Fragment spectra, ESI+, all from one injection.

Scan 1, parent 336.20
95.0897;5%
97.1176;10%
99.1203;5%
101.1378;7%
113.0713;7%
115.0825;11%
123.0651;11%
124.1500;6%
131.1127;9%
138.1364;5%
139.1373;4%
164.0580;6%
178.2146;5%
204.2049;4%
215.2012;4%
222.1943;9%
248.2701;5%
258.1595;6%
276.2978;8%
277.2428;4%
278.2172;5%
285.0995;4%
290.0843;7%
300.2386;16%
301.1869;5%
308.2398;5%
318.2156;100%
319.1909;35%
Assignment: By mass alone: 123.0651 C4H11O4+, 113.0713 C5H9N2O+. RT = 5.3 min

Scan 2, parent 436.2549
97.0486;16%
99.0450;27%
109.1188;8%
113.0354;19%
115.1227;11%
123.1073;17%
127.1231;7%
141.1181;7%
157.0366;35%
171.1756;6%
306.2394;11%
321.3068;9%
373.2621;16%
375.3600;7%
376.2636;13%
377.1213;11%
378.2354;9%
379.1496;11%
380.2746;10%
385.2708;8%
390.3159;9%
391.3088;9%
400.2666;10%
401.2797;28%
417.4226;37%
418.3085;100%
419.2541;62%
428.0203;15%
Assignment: By mass alone: 127.1231 C7H15N2+, 115.1227 C6H15N2+. RT = 6.0 min

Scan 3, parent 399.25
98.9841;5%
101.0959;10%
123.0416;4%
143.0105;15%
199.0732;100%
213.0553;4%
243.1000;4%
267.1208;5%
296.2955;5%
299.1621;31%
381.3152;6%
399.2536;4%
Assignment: By mass alone: 101.0959 C6H13O+. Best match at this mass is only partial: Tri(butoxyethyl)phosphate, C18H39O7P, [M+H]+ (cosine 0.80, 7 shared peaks). RT = 8.0 min

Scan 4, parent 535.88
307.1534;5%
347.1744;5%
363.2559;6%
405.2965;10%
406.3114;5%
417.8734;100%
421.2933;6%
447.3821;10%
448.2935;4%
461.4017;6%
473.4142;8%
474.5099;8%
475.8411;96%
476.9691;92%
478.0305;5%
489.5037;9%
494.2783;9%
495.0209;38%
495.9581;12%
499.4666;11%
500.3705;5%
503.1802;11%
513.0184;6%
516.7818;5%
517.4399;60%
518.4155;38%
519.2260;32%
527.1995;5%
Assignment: Reads as inorganic or metal-containing ion. A better scan would help confirm this. Estimated probability 0.78. RT = 8.2 min

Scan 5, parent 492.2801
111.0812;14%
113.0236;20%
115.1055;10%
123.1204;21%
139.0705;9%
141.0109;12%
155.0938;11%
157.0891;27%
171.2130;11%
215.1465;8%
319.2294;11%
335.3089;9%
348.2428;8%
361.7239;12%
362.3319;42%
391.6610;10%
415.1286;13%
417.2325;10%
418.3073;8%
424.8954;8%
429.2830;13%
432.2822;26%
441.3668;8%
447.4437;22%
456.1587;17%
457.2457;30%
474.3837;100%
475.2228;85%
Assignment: By mass alone: 113.0236 C5H5O3+. RT = 11.8 min

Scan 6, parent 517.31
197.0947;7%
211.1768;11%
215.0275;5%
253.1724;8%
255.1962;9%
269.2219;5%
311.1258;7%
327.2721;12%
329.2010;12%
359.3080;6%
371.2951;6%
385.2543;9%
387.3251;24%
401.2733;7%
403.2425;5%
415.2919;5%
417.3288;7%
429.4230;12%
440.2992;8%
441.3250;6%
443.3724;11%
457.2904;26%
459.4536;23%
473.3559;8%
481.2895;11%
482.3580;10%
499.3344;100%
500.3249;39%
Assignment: No confident match or formula. RT = 15.1 min

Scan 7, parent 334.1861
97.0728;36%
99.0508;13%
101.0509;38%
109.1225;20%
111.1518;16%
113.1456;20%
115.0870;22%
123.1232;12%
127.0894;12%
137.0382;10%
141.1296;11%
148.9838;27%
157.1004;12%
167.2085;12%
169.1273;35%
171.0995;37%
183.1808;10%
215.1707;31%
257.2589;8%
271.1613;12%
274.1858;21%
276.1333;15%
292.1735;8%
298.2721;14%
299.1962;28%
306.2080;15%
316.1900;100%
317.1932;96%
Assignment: By mass alone: 115.0870 C5H11N2O+. RT = 20.0 min

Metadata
Instrument: LTQ Velos ETD
Method: LC-MS/MS lipidomics, positive mode
Run type: blank
Data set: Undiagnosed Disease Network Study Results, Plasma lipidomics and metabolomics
